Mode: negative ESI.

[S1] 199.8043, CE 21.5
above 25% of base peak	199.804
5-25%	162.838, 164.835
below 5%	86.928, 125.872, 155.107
Likely inorganic or metal-containing ion. A better scan would help confirm this. It comes off at 2293 s.

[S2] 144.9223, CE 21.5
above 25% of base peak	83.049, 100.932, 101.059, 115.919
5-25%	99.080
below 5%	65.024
Likely inorganic or metal-containing ion. It comes off at 2294 s.

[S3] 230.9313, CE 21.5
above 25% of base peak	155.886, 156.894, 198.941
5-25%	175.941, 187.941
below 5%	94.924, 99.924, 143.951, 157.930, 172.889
Likely inorganic or metal-containing ion. It comes off at 2292 s.

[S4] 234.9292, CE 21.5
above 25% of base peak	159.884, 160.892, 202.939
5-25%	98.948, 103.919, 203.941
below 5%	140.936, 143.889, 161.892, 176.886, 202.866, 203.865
Likely inorganic or metal-containing ion. It comes off at 2292 s.

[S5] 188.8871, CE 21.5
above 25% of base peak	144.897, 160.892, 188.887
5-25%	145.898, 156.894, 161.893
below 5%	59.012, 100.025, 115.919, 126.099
Likely inorganic or metal-containing ion. It comes off at 2291 s.

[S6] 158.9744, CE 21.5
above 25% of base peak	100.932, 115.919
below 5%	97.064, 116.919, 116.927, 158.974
Likely inorganic or metal-containing ion. It comes off at 2293 s.

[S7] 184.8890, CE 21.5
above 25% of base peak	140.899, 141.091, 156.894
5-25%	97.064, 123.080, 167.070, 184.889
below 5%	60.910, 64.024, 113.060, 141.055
Losses from the precursor: CO to 156.894, CO2 to 140.899. The spectrum may be mixed. It comes off at 2292 s.

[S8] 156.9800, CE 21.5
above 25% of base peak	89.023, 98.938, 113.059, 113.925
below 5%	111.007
Likely inorganic or metal-containing ion. The spectrum may be mixed. It comes off at 2290 s.

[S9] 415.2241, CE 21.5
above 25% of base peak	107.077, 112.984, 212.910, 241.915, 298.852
Best ion formula, uncertain: C23H31N2O5-. Another ion of the same compound would help confirm this. Much of the strong signal is not assigned to this ion. It comes off at 2294 s.

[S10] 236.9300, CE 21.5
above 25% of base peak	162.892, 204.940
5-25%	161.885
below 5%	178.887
Likely inorganic or metal-containing ion. It comes off at 2291 s.

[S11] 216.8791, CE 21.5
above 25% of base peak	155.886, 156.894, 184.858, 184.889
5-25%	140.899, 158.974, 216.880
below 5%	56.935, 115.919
Likely inorganic or metal-containing ion. It comes off at 2294 s.

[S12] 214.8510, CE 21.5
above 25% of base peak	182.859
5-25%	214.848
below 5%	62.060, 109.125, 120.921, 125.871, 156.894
Likely inorganic or metal-containing ion. A better scan would help confirm this. The spectrum may be mixed. It comes off at 2293 s.

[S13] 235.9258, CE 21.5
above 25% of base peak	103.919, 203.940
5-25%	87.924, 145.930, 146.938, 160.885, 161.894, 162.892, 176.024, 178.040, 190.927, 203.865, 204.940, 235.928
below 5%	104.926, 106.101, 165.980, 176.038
Likely inorganic or metal-containing ion. It comes off at 2291 s.

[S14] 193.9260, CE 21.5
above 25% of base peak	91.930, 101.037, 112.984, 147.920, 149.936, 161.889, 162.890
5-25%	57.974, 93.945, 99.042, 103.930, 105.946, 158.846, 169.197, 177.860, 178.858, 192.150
Likely inorganic or metal-containing ion. The spectrum may be mixed. It comes off at 2292 s.

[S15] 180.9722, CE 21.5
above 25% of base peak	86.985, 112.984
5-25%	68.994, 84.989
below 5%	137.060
Likely inorganic or metal-containing ion. It comes off at 2291 s.

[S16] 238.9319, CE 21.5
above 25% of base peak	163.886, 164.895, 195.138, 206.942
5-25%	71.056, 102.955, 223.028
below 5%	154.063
Likely inorganic or metal-containing ion. It comes off at 2292 s.

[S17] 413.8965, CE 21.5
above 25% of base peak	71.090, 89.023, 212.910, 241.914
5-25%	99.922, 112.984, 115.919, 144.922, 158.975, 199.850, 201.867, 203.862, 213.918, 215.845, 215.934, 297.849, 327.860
Likely inorganic or metal-containing ion. It comes off at 2290 s.

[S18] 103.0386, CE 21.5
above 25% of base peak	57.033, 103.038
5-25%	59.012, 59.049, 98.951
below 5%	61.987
Losses from the precursor: CO2 to 59.049, CH2O2 to 57.033. It comes off at 2295 s.

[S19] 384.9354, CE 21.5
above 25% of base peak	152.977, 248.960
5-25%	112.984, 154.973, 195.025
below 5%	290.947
Likely inorganic or metal-containing ion. It comes off at 2291 s.

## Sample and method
Species: Solanum lycopersicum
Mass spectrometer: Thermo Q Exactive Plus Orbitrap
Method: C30 reversed phase, negative mode
Material: roots
Strain: Moneymaker
Extract: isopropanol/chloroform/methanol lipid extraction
Treatment: hypoxia (48 h waterlogging)
This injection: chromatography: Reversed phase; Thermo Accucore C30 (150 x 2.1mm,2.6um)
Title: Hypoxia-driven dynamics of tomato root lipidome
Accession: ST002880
